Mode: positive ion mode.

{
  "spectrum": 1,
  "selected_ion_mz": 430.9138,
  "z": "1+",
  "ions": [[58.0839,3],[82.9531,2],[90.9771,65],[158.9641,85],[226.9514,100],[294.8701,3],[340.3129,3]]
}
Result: Reads as inorganic or metal-containing ion. Confidence 0.80. It comes off at 1.8 min.

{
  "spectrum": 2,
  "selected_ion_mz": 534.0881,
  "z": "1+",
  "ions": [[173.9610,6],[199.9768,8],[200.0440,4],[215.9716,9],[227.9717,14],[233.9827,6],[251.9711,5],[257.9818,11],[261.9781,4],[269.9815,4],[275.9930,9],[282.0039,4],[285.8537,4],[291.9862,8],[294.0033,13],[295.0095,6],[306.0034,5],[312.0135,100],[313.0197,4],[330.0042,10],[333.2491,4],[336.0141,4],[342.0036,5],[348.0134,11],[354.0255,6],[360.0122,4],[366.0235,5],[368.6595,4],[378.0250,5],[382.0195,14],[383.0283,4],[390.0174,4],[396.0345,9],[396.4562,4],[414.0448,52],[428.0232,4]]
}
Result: Tentative formulas, best first: C15H26N3O14P2+ (97% of fragment height). It comes off at 1.8 min.

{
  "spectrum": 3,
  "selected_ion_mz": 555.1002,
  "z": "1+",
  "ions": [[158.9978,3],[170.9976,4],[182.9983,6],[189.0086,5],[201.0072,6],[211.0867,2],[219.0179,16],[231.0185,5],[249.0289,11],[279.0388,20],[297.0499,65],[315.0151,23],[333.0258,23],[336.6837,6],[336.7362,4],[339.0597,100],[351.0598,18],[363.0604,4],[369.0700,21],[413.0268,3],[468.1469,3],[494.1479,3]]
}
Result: Not annotated. It comes off at 1.9 min.

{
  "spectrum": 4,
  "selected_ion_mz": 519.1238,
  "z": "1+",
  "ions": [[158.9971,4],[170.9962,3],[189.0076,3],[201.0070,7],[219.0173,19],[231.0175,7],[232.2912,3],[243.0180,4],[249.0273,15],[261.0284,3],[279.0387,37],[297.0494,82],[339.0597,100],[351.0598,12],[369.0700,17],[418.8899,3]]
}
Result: Mass differences fit C6H12O6 to 339.0597. It comes off at 1.9 min.

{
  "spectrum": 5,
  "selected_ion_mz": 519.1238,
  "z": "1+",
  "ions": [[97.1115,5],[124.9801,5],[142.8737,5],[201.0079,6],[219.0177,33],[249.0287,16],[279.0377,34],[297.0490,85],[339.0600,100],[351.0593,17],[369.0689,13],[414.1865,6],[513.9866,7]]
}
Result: Mass differences fit C6H12O6 to 339.0600. It comes off at 1.9 min.

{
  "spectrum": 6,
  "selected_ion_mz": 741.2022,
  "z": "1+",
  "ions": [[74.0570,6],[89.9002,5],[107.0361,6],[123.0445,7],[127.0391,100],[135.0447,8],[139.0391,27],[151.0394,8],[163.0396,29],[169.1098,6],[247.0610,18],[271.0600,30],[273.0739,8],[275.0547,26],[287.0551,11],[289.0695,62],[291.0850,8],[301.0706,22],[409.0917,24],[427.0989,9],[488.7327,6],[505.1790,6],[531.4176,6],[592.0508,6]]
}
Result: C36H37O17+; most likely C36H36O17 as [M+H]+. No structure assigned. Class: Flavonoids. Confidence 0.98. It comes off at 3.2 min.
Peaks: 123.0445 C7H7O2+ | 127.0391 C6H7O3+ | 135.0447 C8H7O2+ | 139.0391 C7H7O3+ | 151.0394 C8H7O3+ | 163.0396 C9H7O3+ | 247.0610 C13H11O5+ | 271.0600 C15H11O5+ | 275.0547 C14H11O6+ | 287.0551 C15H11O6+ | 289.0695 C15H13O6+ | 301.0706 C16H13O6+ | 409.0917 C22H17O8+
Chance of each structure for C36H36O17 [M+H]+: 7-O-Glucopyranosylcatechin-(4alpha->8)-catechin, OCC1OC(Oc2cc(O)c3c(c2)OC(c2ccc(O)c(O)c2)C(O)C3c2c(O)cc(O)c3c2OC(c2ccc(O)c(O)c2)C(O)C3)C(O)C(O)C1O 0.06 | OCC1OC(OC2C(c3ccc(O)c(O)c3)Oc3cc(O)cc(O)c3C2c2c(O)cc(O)c3c2OC(c2ccc(O)c(O)c2)C(O)C3)C(O)C(O)C1O 0.05 | not listed 0.89

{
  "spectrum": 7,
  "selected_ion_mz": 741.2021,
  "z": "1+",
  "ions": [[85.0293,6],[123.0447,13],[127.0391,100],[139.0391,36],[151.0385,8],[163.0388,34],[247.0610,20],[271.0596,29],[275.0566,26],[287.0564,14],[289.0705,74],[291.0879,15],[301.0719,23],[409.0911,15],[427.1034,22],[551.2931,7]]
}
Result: C36H37O17+; most likely C36H36O17 as [M+H]+. No structure assigned. Confidence 0.98. It comes off at 3.2 min.
Peaks: 85.0293 C4H5O2+ | 123.0447 C7H7O2+ | 127.0391 C6H7O3+ | 139.0391 C7H7O3+ | 151.0385 C8H7O3+ | 163.0388 C9H7O3+ | 247.0610 C13H11O5+ | 271.0596 C15H11O5+ | 275.0566 C14H11O6+ | 287.0564 C15H11O6+ | 289.0705 C15H13O6+ | 291.0879 C15H15O6+ | 301.0719 C16H13O6+ | 409.0911 C22H17O8+ | 427.1034 C22H19O9+
Chance of each structure for C36H36O17 [M+H]+: 7-O-Glucopyranosylcatechin-(4alpha->8)-catechin, OCC1OC(Oc2cc(O)c3c(c2)OC(c2ccc(O)c(O)c2)C(O)C3c2c(O)cc(O)c3c2OC(c2ccc(O)c(O)c2)C(O)C3)C(O)C(O)C1O 0.06 | OCC1OC(OC2C(c3ccc(O)c(O)c3)Oc3cc(O)cc(O)c3C2c2c(O)cc(O)c3c2OC(c2ccc(O)c(O)c2)C(O)C3)C(O)C(O)C1O 0.05 | not listed 0.89

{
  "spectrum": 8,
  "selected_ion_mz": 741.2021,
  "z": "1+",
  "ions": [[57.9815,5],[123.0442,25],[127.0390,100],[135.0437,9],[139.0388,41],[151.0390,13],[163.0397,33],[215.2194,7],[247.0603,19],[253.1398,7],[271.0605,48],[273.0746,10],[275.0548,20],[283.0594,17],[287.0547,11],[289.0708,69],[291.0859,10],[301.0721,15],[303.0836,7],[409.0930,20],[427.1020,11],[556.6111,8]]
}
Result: C36H37O17+; most likely C36H36O17 as [M+H]+. No structure assigned. Class: Flavonoids. Confidence 0.99. It comes off at 3.2 min.
Peaks: 123.0442 C7H7O2+ | 127.0390 C6H7O3+ | 135.0437 C8H7O2+ | 139.0388 C7H7O3+ | 151.0390 C8H7O3+ | 163.0397 C9H7O3+ | 247.0603 C13H11O5+ | 271.0605 C15H11O5+ | 273.0746 C15H13O5+ | 275.0548 C14H11O6+ | 283.0594 C16H11O5+ | 287.0547 C15H11O6+ | 289.0708 C15H13O6+ | 291.0859 C15H15O6+ | 301.0721 C16H13O6+ | 409.0930 C22H17O8+ | 427.1020 C22H19O9+
Chance of each structure for C36H36O17 [M+H]+: 7-O-Glucopyranosylcatechin-(4alpha->8)-catechin, OCC1OC(Oc2cc(O)c3c(c2)OC(c2ccc(O)c(O)c2)C(O)C3c2c(O)cc(O)c3c2OC(c2ccc(O)c(O)c2)C(O)C3)C(O)C(O)C1O 0.06 | OCC1OC(OC2C(c3ccc(O)c(O)c3)Oc3cc(O)cc(O)c3C2c2c(O)cc(O)c3c2OC(c2ccc(O)c(O)c2)C(O)C3)C(O)C(O)C1O 0.05 | not listed 0.89

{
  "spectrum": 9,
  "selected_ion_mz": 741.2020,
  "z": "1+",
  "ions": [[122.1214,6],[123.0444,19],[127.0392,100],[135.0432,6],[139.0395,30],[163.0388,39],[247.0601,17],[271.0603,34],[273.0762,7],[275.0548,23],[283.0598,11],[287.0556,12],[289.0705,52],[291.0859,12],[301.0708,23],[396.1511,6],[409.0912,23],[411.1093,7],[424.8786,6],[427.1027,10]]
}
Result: C36H37O17+; most likely C36H36O17 as [M+H]+. No structure assigned. Class: Flavonoids. Confidence 0.99. It comes off at 3.2 min.
Peaks: 123.0444 C7H7O2+ | 127.0392 C6H7O3+ | 139.0395 C7H7O3+ | 163.0388 C9H7O3+ | 247.0601 C13H11O5+ | 271.0603 C15H11O5+ | 273.0762 C15H13O5+ | 275.0548 C14H11O6+ | 283.0598 C16H11O5+ | 287.0556 C15H11O6+ | 289.0705 C15H13O6+ | 291.0859 C15H15O6+ | 301.0708 C16H13O6+ | 409.0912 C22H17O8+ | 411.1093 C22H19O8+ | 427.1027 C22H19O9+
Chance of each structure for C36H36O17 [M+H]+: 7-O-Glucopyranosylcatechin-(4alpha->8)-catechin, OCC1OC(Oc2cc(O)c3c(c2)OC(c2ccc(O)c(O)c2)C(O)C3c2c(O)cc(O)c3c2OC(c2ccc(O)c(O)c2)C(O)C3)C(O)C(O)C1O 0.06 | OCC1OC(OC2C(c3ccc(O)c(O)c3)Oc3cc(O)cc(O)c3C2c2c(O)cc(O)c3c2OC(c2ccc(O)c(O)c2)C(O)C3)C(O)C(O)C1O 0.05 | not listed 0.89

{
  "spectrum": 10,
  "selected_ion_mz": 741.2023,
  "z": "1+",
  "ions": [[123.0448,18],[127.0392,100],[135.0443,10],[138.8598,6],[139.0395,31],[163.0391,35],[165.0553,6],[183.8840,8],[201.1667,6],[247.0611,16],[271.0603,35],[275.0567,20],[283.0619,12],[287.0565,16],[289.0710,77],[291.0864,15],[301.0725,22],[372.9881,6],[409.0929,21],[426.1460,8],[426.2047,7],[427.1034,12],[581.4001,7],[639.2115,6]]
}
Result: C36H37O17+; most likely C36H36O17 as [M+H]+. No structure assigned. Class: Flavonoids. Confidence 0.98. It comes off at 3.2 min.
Peaks: 123.0448 C7H7O2+ | 127.0392 C6H7O3+ | 135.0443 C8H7O2+ | 139.0395 C7H7O3+ | 163.0391 C9H7O3+ | 165.0553 C9H9O3+ | 247.0611 C13H11O5+ | 271.0603 C15H11O5+ | 275.0567 C14H11O6+ | 283.0619 C16H11O5+ | 287.0565 C15H11O6+ | 289.0710 C15H13O6+ | 291.0864 C15H15O6+ | 301.0725 C16H13O6+ | 372.9881 C9H9O16+ | 409.0929 C22H17O8+ | 427.1034 C22H19O9+
Chance of each structure for C36H36O17 [M+H]+: 7-O-Glucopyranosylcatechin-(4alpha->8)-catechin, OCC1OC(Oc2cc(O)c3c(c2)OC(c2ccc(O)c(O)c2)C(O)C3c2c(O)cc(O)c3c2OC(c2ccc(O)c(O)c2)C(O)C3)C(O)C(O)C1O 0.06 | OCC1OC(OC2C(c3ccc(O)c(O)c3)Oc3cc(O)cc(O)c3C2c2c(O)cc(O)c3c2OC(c2ccc(O)c(O)c2)C(O)C3)C(O)C(O)C1O 0.05 | not listed 0.89

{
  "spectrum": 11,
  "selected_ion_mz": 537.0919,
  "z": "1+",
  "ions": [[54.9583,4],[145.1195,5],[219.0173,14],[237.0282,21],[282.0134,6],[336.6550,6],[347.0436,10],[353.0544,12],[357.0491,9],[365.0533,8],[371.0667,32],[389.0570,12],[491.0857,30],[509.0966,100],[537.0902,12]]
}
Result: Mass differences fit CO to 509.0966, CH2O2 to 491.0857. Tentative formulas, best first: C29H17N2O9+ (88% of fragment height). It comes off at 3.3 min.

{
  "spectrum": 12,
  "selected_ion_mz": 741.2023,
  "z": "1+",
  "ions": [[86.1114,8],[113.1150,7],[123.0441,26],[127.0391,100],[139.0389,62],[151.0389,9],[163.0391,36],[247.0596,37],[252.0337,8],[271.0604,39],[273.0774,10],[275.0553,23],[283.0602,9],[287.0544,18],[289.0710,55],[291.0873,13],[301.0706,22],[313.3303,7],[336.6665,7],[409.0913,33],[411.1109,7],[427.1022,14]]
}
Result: C36H37O17+; most likely C36H36O17 as [M+H]+. No structure assigned. Class: Flavonoids. Confidence 0.98. It comes off at 3.4 min.
Peaks: 123.0441 C7H7O2+ | 127.0391 C6H7O3+ | 139.0389 C7H7O3+ | 151.0389 C8H7O3+ | 163.0391 C9H7O3+ | 247.0596 C13H11O5+ | 271.0604 C15H11O5+ | 273.0774 C15H13O5+ | 275.0553 C14H11O6+ | 283.0602 C16H11O5+ | 287.0544 C15H11O6+ | 289.0710 C15H13O6+ | 291.0873 C15H15O6+ | 301.0706 C16H13O6+ | 409.0913 C22H17O8+ | 427.1022 C22H19O9+
Chance of each structure for C36H36O17 [M+H]+: 7-O-Glucopyranosylcatechin-(4alpha->8)-catechin, OCC1OC(Oc2cc(O)c3c(c2)OC(c2ccc(O)c(O)c2)C(O)C3c2c(O)cc(O)c3c2OC(c2ccc(O)c(O)c2)C(O)C3)C(O)C(O)C1O 0.06 | OCC1OC(OC2C(c3ccc(O)c(O)c3)Oc3cc(O)cc(O)c3C2c2c(O)cc(O)c3c2OC(c2ccc(O)c(O)c2)C(O)C3)C(O)C(O)C1O 0.05 | not listed 0.89

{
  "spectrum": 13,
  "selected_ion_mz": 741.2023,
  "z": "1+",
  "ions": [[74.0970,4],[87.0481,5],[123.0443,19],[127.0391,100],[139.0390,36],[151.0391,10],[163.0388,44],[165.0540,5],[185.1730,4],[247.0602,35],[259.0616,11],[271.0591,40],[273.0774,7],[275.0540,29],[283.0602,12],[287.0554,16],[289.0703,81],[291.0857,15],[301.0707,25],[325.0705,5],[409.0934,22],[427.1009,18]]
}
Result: C36H37O17+; most likely C36H36O17 as [M+H]+. No structure assigned. Class: Flavonoids. Confidence 0.99. It comes off at 3.4 min.
Peaks: 123.0443 C7H7O2+ | 127.0391 C6H7O3+ | 139.0390 C7H7O3+ | 151.0391 C8H7O3+ | 163.0388 C9H7O3+ | 165.0540 C9H9O3+ | 247.0602 C13H11O5+ | 259.0616 C14H11O5+ | 271.0591 C15H11O5+ | 273.0774 C15H13O5+ | 275.0540 C14H11O6+ | 283.0602 C16H11O5+ | 287.0554 C15H11O6+ | 289.0703 C15H13O6+ | 291.0857 C15H15O6+ | 301.0707 C16H13O6+ | 325.0705 C18H13O6+ | 409.0934 C22H17O8+ | 427.1009 C22H19O9+
Chance of each structure for C36H36O17 [M+H]+: 7-O-Glucopyranosylcatechin-(4alpha->8)-catechin, OCC1OC(Oc2cc(O)c3c(c2)OC(c2ccc(O)c(O)c2)C(O)C3c2c(O)cc(O)c3c2OC(c2ccc(O)c(O)c2)C(O)C3)C(O)C(O)C1O 0.06 | OCC1OC(OC2C(c3ccc(O)c(O)c3)Oc3cc(O)cc(O)c3C2c2c(O)cc(O)c3c2OC(c2ccc(O)c(O)c2)C(O)C3)C(O)C(O)C1O 0.05 | not listed 0.89

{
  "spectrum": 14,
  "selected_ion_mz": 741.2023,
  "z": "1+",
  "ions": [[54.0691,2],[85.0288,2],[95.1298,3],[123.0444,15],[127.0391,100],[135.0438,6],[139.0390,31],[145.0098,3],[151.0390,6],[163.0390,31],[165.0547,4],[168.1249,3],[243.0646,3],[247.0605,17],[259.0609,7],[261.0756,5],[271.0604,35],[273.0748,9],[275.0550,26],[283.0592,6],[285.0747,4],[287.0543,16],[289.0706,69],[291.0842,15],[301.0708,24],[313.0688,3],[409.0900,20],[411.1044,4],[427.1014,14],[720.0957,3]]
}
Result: C36H37O17+; most likely C36H36O17 as [M+H]+. No structure assigned. Class: Flavonoids. Confidence 0.99. It comes off at 3.4 min.
Peaks: 123.0444 C7H7O2+ | 127.0391 C6H7O3+ | 135.0438 C8H7O2+ | 139.0390 C7H7O3+ | 151.0390 C8H7O3+ | 163.0390 C9H7O3+ | 247.0605 C13H11O5+ | 259.0609 C14H11O5+ | 261.0756 C14H13O5+ | 271.0604 C15H11O5+ | 273.0748 C15H13O5+ | 275.0550 C14H11O6+ | 283.0592 C16H11O5+ | 287.0543 C15H11O6+ | 289.0706 C15H13O6+ | 301.0708 C16H13O6+ | 427.1014 C22H19O9+
Chance of each structure for C36H36O17 [M+H]+: 7-O-Glucopyranosylcatechin-(4alpha->8)-catechin, OCC1OC(Oc2cc(O)c3c(c2)OC(c2ccc(O)c(O)c2)C(O)C3c2c(O)cc(O)c3c2OC(c2ccc(O)c(O)c2)C(O)C3)C(O)C(O)C1O 0.06 | OCC1OC(OC2C(c3ccc(O)c(O)c3)Oc3cc(O)cc(O)c3C2c2c(O)cc(O)c3c2OC(c2ccc(O)c(O)c2)C(O)C3)C(O)C(O)C1O 0.05 | not listed 0.89

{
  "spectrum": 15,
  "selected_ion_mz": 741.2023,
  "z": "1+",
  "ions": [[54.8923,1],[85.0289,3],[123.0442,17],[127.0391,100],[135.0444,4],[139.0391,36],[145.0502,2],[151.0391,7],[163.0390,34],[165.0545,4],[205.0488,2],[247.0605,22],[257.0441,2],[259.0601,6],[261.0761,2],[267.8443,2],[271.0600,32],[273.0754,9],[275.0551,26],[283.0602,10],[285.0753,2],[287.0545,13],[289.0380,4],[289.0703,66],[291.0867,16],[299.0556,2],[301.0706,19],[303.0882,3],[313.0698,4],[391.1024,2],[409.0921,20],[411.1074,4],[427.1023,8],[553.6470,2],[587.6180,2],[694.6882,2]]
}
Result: C36H37O17+; most likely C36H36O17 as [M+H]+. No structure assigned. Class: Flavonoids. Confidence 0.99. It comes off at 3.4 min.
Peaks: 123.0442 C7H7O2+ | 127.0391 C6H7O3+ | 135.0444 C8H7O2+ | 139.0391 C7H7O3+ | 151.0391 C8H7O3+ | 163.0390 C9H7O3+ | 165.0545 C9H9O3+ | 247.0605 C13H11O5+ | 259.0601 C14H11O5+ | 271.0600 C15H11O5+ | 273.0754 C15H13O5+ | 275.0551 C14H11O6+ | 283.0602 C16H11O5+ | 287.0545 C15H11O6+ | 289.0703 C15H13O6+ | 291.0867 C15H15O6+ | 301.0706 C16H13O6+ | 409.0921 C22H17O8+ | 427.1023 C22H19O9+
Chance of each structure for C36H36O17 [M+H]+: 7-O-Glucopyranosylcatechin-(4alpha->8)-catechin, OCC1OC(Oc2cc(O)c3c(c2)OC(c2ccc(O)c(O)c2)C(O)C3c2c(O)cc(O)c3c2OC(c2ccc(O)c(O)c2)C(O)C3)C(O)C(O)C1O 0.06 | OCC1OC(OC2C(c3ccc(O)c(O)c3)Oc3cc(O)cc(O)c3C2c2c(O)cc(O)c3c2OC(c2ccc(O)c(O)c2)C(O)C3)C(O)C(O)C1O 0.05 | not listed 0.89

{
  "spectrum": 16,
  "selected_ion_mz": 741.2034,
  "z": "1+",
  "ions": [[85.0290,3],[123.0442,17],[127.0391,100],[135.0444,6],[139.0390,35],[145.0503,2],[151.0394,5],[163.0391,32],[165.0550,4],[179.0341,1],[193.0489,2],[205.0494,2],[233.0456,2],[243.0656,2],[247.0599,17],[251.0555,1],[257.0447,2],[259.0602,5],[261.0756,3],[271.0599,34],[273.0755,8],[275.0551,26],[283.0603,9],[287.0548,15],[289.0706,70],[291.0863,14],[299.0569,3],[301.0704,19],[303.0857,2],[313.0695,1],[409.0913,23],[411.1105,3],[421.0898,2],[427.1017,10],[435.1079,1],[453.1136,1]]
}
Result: C36H37O17+; most likely C36H36O17 as [M+H]+. No structure assigned. Confidence 0.99. It comes off at 3.4 min.
Peaks: 123.0442 C7H7O2+ | 127.0391 C6H7O3+ | 135.0444 C8H7O2+ | 139.0390 C7H7O3+ | 151.0394 C8H7O3+ | 163.0391 C9H7O3+ | 165.0550 C9H9O3+ | 247.0599 C13H11O5+ | 259.0602 C14H11O5+ | 271.0599 C15H11O5+ | 273.0755 C15H13O5+ | 275.0551 C14H11O6+ | 283.0603 C16H11O5+ | 287.0548 C15H11O6+ | 289.0706 C15H13O6+ | 291.0863 C15H15O6+ | 301.0704 C16H13O6+ | 409.0913 C22H17O8+ | 427.1017 C22H19O9+
Chance of each structure for C36H36O17 [M+H]+: 7-O-Glucopyranosylcatechin-(4alpha->8)-catechin, OCC1OC(Oc2cc(O)c3c(c2)OC(c2ccc(O)c(O)c2)C(O)C3c2c(O)cc(O)c3c2OC(c2ccc(O)c(O)c2)C(O)C3)C(O)C(O)C1O 0.06 | OCC1OC(OC2C(c3ccc(O)c(O)c3)Oc3cc(O)cc(O)c3C2c2c(O)cc(O)c3c2OC(c2ccc(O)c(O)c2)C(O)C3)C(O)C(O)C1O 0.05 | not listed 0.89

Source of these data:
Species: Laurus nobilis
Instrument: Orbitrap Fusion
Sample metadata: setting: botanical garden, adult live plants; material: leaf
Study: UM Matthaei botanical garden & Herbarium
Tags: Plant peptides
